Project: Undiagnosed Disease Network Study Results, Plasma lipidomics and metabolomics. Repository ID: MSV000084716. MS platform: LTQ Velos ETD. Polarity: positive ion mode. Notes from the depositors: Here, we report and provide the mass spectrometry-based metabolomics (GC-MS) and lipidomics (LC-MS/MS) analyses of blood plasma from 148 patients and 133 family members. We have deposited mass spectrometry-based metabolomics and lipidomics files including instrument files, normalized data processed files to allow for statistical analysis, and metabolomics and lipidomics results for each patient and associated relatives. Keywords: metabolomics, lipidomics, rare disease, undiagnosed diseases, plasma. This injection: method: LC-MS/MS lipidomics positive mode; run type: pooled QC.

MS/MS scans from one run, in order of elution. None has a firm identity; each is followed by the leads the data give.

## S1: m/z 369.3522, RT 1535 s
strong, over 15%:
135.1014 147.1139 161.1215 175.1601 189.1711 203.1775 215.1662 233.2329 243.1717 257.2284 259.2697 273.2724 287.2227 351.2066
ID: Best ion formula, uncertain: C27H45+. A better scan would help confirm this.

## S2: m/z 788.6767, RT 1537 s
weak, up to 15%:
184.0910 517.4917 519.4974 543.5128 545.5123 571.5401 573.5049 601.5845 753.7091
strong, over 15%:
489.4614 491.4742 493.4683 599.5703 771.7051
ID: Best ion formula, uncertain: C49H90NO6+. A better scan would help confirm this. Much of the strong signal is not assigned to this ion.

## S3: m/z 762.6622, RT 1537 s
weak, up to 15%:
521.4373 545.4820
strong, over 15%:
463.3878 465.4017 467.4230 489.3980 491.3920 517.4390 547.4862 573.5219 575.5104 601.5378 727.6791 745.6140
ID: Composition C47H88NO6+; not identified further. A better scan would help confirm this.

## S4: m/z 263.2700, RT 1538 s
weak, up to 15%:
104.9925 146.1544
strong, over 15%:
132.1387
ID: Best ion formula, uncertain: C14H35N2O2+.
Assigned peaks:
  132.1387 = C7H18NO+

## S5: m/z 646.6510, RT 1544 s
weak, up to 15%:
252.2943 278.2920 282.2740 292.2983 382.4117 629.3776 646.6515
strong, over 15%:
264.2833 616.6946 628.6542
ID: Composition C43H84NO2+; not identified further. A better scan would help confirm this. Much of the strong signal is not assigned to this ion.

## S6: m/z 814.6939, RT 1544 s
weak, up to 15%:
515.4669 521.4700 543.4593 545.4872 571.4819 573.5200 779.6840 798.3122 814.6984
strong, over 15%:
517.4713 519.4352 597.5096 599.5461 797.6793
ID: Best ion formula, uncertain: C51H92NO6+. A better scan would help confirm this.

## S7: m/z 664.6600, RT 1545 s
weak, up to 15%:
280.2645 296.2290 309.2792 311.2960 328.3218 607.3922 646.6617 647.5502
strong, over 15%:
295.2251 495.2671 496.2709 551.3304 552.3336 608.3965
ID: Best ion formula, uncertain: C43H86NO3+. Much of the strong signal is not assigned to this ion.

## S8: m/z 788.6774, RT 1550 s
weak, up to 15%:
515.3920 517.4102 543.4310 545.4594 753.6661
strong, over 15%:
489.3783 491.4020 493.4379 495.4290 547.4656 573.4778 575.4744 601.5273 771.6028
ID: Best ion formula, uncertain: C49H90NO6+.
